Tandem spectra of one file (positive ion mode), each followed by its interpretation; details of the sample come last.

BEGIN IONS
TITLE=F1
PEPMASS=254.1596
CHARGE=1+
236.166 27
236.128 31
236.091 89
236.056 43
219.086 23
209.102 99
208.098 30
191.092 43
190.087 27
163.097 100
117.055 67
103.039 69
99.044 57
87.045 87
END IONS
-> Ion C10H24NO6+, likely [M+NH4]+ of C10H20O6; structure open. (p = 0.75). It comes off at 1.7 min.
Peak formulas, by exact mass: 87.045 = C4H7O2+; 99.044 = C5H7O2+; 103.039 = C4H7O3+; 117.055 = C5H9O3+; 163.097 = C7H15O4+; 191.092 = C8H15O5+; 209.102 = C8H17O6+

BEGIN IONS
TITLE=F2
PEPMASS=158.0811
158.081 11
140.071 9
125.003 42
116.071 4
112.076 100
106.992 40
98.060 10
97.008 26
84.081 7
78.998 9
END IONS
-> Ion C7H12NO3+, likely [M+H]+ of C7H11NO3; structure open. (p = 0.82). It comes off at 1.7 min.
Peak formulas, by exact mass: 84.081 = C5H10N+; 98.060 = C5H8NO+; 112.076 = C6H10NO+; 140.071 = C7H10NO2+; 158.081 = C7H12NO3+ (precursor)

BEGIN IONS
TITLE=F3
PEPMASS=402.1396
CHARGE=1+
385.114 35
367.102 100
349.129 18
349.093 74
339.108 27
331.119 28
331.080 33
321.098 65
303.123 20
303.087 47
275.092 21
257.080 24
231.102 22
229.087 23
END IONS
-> Ion C17H24NO10+, likely [M+NH4]+ of C17H20O10; structure open. (p = 0.96). It comes off at 1.7 min.
Peak formulas, by exact mass: 229.087 = C14H13O3+; 231.102 = C14H15O3+; 257.080 = C15H13O4+; 275.092 = C15H15O5+; 303.087 = C16H15O6+; 321.098 = C16H17O7+; 339.108 = C16H19O8+; 349.093 = C17H17O8+; 385.114 = C17H21O10+

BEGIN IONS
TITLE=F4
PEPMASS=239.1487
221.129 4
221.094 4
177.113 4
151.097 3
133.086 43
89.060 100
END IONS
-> Likely pentaethylene glycol, OCCOCCOCCOCCOCCO (C10H22O6, [M+H]+). Class: Organooxygen compounds. (p = 0.82). It comes off at 1.8 min.
Peak formulas, by exact mass: 89.060 = C4H9O2+ (*CCOCCO); 133.086 = C6H13O3+ (*CCOCCOCCO)
Chance of each structure for C10H22O6 [M+H]+: pentaethylene glycol, OCCOCCOCCOCCOCCO: 82%; not listed: 18%

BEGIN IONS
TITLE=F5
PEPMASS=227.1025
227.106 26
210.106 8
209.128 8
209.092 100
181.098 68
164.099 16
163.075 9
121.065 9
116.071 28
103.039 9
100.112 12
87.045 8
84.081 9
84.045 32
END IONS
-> Ion C10H15N2O4+, likely [M+H]+ of C10H14N2O4; structure open. Class: Carboxylic acids and derivatives. (p = 0.81). It comes off at 1.9 min.
Peak formulas, by exact mass: 84.045 = C4H6NO+; 84.081 = C5H10N+; 87.045 = C4H7O2+; 103.039 = C4H7O3+; 116.071 = C5H10NO2+; 121.065 = C8H9O+; 181.098 = C9H13N2O2+; 209.092 = C10H13N2O3+

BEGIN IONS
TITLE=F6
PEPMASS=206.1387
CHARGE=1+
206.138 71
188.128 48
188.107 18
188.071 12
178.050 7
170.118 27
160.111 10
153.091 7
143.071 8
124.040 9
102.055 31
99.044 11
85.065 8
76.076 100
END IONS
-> [M+H]+ of C9H19NO4; a weak lead is Dexpanthenol, CC(C)(CO)C(O)C(=O)NCCCO or something close to it. (p = 0.63). It comes off at 1.9 min.
Peak formulas, by exact mass: 76.076 = C3H10NO+; 85.065 = C5H9O+; 99.044 = C5H7O2+; 102.055 = C4H8NO2+; 143.071 = C7H11O3+; 153.091 = C9H13O2+; 170.118 = C9H16NO2+; 188.128 = C9H18NO3+; 206.138 = C9H20NO4+ (precursor)
Chance of each structure for C9H19NO4 [M+H]+: Dexpanthenol, CC(C)(CO)C(O)C(=O)NCCCO: 12%; not listed: 88%

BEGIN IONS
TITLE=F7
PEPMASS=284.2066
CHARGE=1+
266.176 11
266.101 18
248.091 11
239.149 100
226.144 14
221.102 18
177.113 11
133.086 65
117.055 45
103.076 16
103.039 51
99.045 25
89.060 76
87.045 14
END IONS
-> Ion C12H30NO6+, likely [M+NH4]+ of C12H26O6; structure open. (p = 0.88). It comes off at 1.9 min.
Peak formulas, by exact mass: 87.045 = C4H7O2+; 89.060 = C4H9O2+; 99.045 = C5H7O2+; 103.039 = C4H7O3+; 103.076 = C5H11O2+; 117.055 = C5H9O3+; 133.086 = C6H13O3+; 239.149 = C10H23O6+

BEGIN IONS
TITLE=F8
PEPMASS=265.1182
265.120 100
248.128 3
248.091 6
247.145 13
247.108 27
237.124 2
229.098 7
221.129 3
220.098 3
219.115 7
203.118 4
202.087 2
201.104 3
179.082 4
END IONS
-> Best ion formula, uncertain: C13H17N2O4+. (p = 0.75). It comes off at 1.9 min.
Peak formulas, by exact mass: 179.082 = C9H11N2O2+; 202.087 = C12H12NO2+; 203.118 = C12H15N2O+; 220.098 = C12H14NO3+; 221.129 = C12H17N2O2+; 229.098 = C13H13N2O2+; 237.124 = C12H17N2O3+; 247.108 = C13H15N2O3+; 248.091 = C13H14NO4+; 265.120 = C13H17N2O4+ (precursor)

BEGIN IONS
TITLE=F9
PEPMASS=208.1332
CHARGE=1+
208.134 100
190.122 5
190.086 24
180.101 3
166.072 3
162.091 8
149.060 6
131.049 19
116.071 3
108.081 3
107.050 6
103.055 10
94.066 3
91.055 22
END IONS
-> Composition C12H18NO2+; not identified further. (p = 1.00). It comes off at 2.0 min.
Peak formulas, by exact mass: 91.055 = C7H7+; 94.066 = C6H8N+; 103.055 = C8H7+; 107.050 = C7H7O+; 108.081 = C7H10N+; 116.071 = C5H10NO2+; 131.049 = C9H7O+; 149.060 = C9H9O2+; 162.091 = C10H12NO+; 208.134 = C12H18NO2+ (precursor)

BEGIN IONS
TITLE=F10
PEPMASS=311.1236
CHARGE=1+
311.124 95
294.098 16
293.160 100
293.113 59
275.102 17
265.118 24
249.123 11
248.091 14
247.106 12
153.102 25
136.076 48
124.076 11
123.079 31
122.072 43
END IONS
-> Ion C14H19N2O6+, likely [M+H]+ of C14H18N2O6; structure open. (p = 0.72). It comes off at 2.0 min.
Peak formulas, by exact mass: 136.076 = C8H10NO+; 153.102 = C8H13N2O+; 248.091 = C13H14NO4+; 249.123 = C13H17N2O3+; 265.118 = C13H17N2O4+; 293.113 = C14H17N2O5+; 294.098 = C14H16NO6+; 311.124 = C14H19N2O6+ (precursor)

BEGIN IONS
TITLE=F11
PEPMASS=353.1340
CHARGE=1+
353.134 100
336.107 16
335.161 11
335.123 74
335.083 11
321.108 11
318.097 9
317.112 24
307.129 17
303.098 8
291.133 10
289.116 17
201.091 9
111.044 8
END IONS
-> Best ion formula, uncertain: C16H21N2O7+. (p = 0.75). It comes off at 2.0 min.
Peak formulas, by exact mass: 111.044 = C6H7O2+; 201.091 = C13H13O2+; 289.116 = C12H19NO7+•; 303.098 = C15H15N2O5+; 307.129 = C15H19N2O5+; 318.097 = C16H16NO6+; 321.108 = C15H17N2O6+; 335.123 = C16H19N2O6+; 353.134 = C16H21N2O7+ (precursor)

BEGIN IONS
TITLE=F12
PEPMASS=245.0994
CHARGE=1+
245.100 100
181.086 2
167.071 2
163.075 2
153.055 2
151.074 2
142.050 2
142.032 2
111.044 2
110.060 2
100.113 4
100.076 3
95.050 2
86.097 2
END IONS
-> Fragments with one fitting formula: 110.060 C6H8NO+, 100.076 C5H10NO+, 95.050 C6H7O+. It comes off at 2.0 min.

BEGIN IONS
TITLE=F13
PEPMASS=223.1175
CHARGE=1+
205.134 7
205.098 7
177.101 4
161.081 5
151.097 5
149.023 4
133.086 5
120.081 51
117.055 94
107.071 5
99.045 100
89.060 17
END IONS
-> Fragments with one fitting formula: 120.081 C8H10N+, 117.055 C5H9O3+, 107.071 C4H11O3+, 89.060 C4H9O2+. Often a marker: 120.081 (phenylalanine immonium), 89.060 (polyethylene glycol unit); isomers are possible. It comes off at 2.0 min.

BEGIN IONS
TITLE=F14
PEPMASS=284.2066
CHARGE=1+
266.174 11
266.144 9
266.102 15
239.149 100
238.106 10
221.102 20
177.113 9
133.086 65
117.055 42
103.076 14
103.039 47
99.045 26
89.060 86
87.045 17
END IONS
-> Ion C12H30NO6+, likely [M+NH4]+ of C12H26O6; structure open. (p = 0.90). It comes off at 2.0 min.
Peak formulas, by exact mass: 87.045 = C4H7O2+; 89.060 = C4H9O2+; 99.045 = C5H7O2+; 103.039 = C4H7O3+; 103.076 = C5H11O2+; 117.055 = C5H9O3+; 133.086 = C6H13O3+; 239.149 = C10H23O6+

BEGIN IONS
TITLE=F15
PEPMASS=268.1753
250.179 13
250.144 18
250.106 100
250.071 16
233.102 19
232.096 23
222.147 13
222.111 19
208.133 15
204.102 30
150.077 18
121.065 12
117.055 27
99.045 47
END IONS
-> Best ion formula, uncertain: C11H26NO6+. This spectrum alone may not be enough to confirm it. It comes off at 2.1 min.

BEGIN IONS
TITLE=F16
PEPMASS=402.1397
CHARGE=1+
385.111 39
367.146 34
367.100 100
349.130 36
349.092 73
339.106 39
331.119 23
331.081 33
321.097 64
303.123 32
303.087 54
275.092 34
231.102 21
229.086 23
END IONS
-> Ion C17H24NO10+, likely [M+NH4]+ of C17H20O10; structure open. (p = 0.94). It comes off at 2.1 min.
Peak formulas, by exact mass: 229.086 = C14H13O3+; 231.102 = C14H15O3+; 275.092 = C15H15O5+; 303.087 = C16H15O6+; 321.097 = C16H17O7+; 331.081 = C17H15O7+; 349.092 = C17H17O8+

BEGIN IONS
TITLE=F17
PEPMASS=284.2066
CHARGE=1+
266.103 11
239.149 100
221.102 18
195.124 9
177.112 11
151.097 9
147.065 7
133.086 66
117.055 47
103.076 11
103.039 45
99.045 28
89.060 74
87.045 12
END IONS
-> Ion C12H30NO6+, likely [M+NH4]+ of C12H26O6; structure open. (p = 0.90). It comes off at 2.1 min.
Peak formulas, by exact mass: 87.045 = C4H7O2+; 89.060 = C4H9O2+; 99.045 = C5H7O2+; 103.039 = C4H7O3+; 103.076 = C5H11O2+; 117.055 = C5H9O3+; 133.086 = C6H13O3+; 147.065 = C6H11O4+; 151.097 = C6H15O4+; 195.124 = C8H19O5+; 239.149 = C10H23O6+

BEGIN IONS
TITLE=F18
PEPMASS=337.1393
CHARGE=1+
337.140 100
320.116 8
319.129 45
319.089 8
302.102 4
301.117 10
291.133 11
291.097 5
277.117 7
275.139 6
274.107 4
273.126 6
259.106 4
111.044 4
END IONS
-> Ion C16H21N2O6+, likely [M+H]+ of C16H20N2O6; structure open. (p = 0.76). It comes off at 2.1 min.
Peak formulas, by exact mass: 111.044 = C6H7O2+; 274.107 = C15H16NO4+; 275.139 = C15H19N2O3+; 291.133 = C15H19N2O4+; 302.102 = C16H16NO5+; 319.129 = C16H19N2O5+; 337.140 = C16H21N2O6+ (precursor)

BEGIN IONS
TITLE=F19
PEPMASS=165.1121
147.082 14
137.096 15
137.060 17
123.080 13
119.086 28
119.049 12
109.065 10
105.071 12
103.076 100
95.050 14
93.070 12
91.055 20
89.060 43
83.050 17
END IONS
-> [M+H]+ of C7H16O4; a weak lead is Triethylene glycol monomethyl ether, COCCOCCOCCO or something close to it. (p = 0.51). It comes off at 2.2 min.
Peak formulas, by exact mass: 83.050 = C5H7O+; 89.060 = C4H9O2+; 93.070 = C7H9+; 95.050 = C6H7O+; 103.076 = C5H11O2+
Chance of each structure for C7H16O4 [M+H]+: Triethylene glycol monomethyl ether, COCCOCCOCCO: 10%; not listed: 90%

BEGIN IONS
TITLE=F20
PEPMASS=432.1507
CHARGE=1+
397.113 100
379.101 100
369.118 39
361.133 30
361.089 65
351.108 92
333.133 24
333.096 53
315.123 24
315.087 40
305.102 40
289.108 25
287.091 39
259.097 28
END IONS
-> Ion C18H26NO11+, likely [M+NH4]+ of C18H22O11; structure open. (p = 0.89). It comes off at 2.3 min.
Peak formulas, by exact mass: 259.097 = C15H15O4+; 287.091 = C16H15O5+; 289.108 = C16H17O5+; 305.102 = C16H17O6+; 315.087 = C17H15O6+; 333.096 = C17H17O7+; 351.108 = C17H19O8+; 369.118 = C17H21O9+; 397.113 = C18H21O10+

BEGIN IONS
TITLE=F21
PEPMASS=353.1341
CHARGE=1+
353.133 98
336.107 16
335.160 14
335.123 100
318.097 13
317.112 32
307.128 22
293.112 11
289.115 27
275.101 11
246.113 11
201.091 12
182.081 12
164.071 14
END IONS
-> Mass differences fit NH3 to 336.107, H2O to 335.123, H2O + NH3 to 318.097. It comes off at 2.3 min.

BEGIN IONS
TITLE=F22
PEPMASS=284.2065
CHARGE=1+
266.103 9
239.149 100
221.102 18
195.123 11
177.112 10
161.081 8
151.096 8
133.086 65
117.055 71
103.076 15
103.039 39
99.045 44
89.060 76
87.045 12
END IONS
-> Ion C12H30NO6+, likely [M+NH4]+ of C12H26O6; structure open. (p = 0.89). It comes off at 2.3 min.
Peak formulas, by exact mass: 87.045 = C4H7O2+; 89.060 = C4H9O2+; 99.045 = C5H7O2+; 103.039 = C4H7O3+; 103.076 = C5H11O2+; 117.055 = C5H9O3+; 133.086 = C6H13O3+; 151.096 = C6H15O4+; 195.123 = C8H19O5+; 239.149 = C10H23O6+

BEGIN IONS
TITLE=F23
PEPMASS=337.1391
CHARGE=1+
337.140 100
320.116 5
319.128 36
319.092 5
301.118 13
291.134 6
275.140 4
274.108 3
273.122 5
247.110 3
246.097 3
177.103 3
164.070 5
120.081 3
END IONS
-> Ion C16H21N2O6+, likely [M+H]+ of C16H20N2O6; structure open. It comes off at 2.4 min.

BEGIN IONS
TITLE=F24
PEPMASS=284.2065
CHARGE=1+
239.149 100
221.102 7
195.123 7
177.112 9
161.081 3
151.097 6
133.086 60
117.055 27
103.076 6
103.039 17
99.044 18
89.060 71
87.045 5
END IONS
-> [M+NH4]+ of C12H26O6; best candidate, uncertain: 3,6,9,12,15-Pentaoxaheptadecan-1-ol, CCOCCOCCOCCOCCOCCO. Class: Organooxygen compounds. (p = 0.52). It comes off at 2.4 min.
Peak formulas, by exact mass: 87.045 = C4H7O2+; 89.060 = C4H9O2+; 99.044 = C5H7O2+; 103.039 = C4H7O3+; 103.076 = C5H11O2+; 117.055 = C5H9O3+; 133.086 = C6H13O3+; 151.097 = C6H15O4+; 195.123 = C8H19O5+; 239.149 = C10H23O6+
Chance of each structure for C12H26O6 [M+NH4]+: 3,6,9,12,15-Pentaoxaheptadecan-1-ol, CCOCCOCCOCCOCCOCCO: 52%; not listed: 48%

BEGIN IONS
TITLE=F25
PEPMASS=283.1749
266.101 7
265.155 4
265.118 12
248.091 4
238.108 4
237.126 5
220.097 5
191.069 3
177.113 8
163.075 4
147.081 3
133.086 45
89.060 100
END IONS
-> Likely Hexaethylene glycol, OCCOCCOCCOCCOCCOCCO (C12H26O7, [M+H]+). Class: Organooxygen compounds. (p = 0.81). It comes off at 2.4 min.
Peak formulas, by exact mass: 89.060 = C4H9O2+ (*CCOCCO); 133.086 = C6H13O3+ (*CCOCCOCCO); 177.113 = C8H17O4+ (*CCOCCOCCOCCO)
Chance of each structure for C12H26O7 [M+H]+: Hexaethylene glycol, OCCOCCOCCOCCOCCOCCO: 81%; not listed: 19%

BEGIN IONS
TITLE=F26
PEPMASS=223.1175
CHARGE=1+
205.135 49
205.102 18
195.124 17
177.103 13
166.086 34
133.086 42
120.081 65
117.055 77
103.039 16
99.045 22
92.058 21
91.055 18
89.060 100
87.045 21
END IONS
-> Mass differences fit CO to 195.124. Fragments with one fitting formula: 133.086 C6H13O3+, 120.081 C8H10N+, 117.055 C5H9O3+, 103.039 C4H7O3+, 91.055 C7H7+, 89.060 C4H9O2+, 87.045 C4H7O2+. Often a marker: 133.086 (polyethylene glycol unit), 120.081 (phenylalanine immonium), 91.055 (benzyl or tropylium); isomers are possible. It comes off at 2.5 min.

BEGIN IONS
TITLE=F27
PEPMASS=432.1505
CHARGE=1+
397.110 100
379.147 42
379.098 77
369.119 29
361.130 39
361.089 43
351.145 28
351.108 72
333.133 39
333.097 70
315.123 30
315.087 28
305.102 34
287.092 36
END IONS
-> Composition C18H26NO11+; not identified further. (p = 0.95). It comes off at 2.6 min.
Peak formulas, by exact mass: 287.092 = C16H15O5+; 305.102 = C16H17O6+; 315.087 = C17H15O6+; 333.097 = C17H17O7+; 351.108 = C17H19O8+; 369.119 = C17H21O9+; 379.147 = C15H25NO10+•

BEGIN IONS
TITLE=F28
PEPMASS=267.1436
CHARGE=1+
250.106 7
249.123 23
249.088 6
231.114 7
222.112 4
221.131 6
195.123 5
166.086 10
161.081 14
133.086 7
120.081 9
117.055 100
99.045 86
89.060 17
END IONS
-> Formula candidates: C11H23O7+ 0.76. If right, neutral C11H22O7, [M+H]+. Assuming C11H23O7+: main product ions: 195.123 C8H19O5+, 161.081 C7H13O4+, 133.086 C6H13O3+, 117.055 C5H9O3+, 99.045 C5H7O2+, 89.060 C4H9O2+. It comes off at 2.6 min.

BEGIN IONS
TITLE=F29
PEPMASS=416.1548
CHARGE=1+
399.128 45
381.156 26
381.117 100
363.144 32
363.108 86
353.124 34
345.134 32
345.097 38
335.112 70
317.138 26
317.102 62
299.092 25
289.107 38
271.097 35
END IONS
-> Ion C18H26NO10+, likely [M+NH4]+ of C18H22O10; structure open. (p = 0.98). It comes off at 2.8 min.
Peak formulas, by exact mass: 271.097 = C16H15O4+; 289.107 = C16H17O5+; 299.092 = C17H15O5+; 317.102 = C17H17O6+; 335.112 = C17H19O7+; 345.097 = C18H17O7+; 353.124 = C17H21O8+; 363.108 = C18H19O8+

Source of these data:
Source given for the study: environmental samples
MS platform: Q Exactive
Preparation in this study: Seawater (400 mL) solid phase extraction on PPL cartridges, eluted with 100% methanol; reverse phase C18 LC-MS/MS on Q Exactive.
Run details: method: C18 reverse phase, Q Exactive; material: seawater dissolved organic matter; setting: nearshore; extract: solid phase extraction (PPL), methanol elution; depth (m): 12.1
Project: DOM samples from Aruba 2019
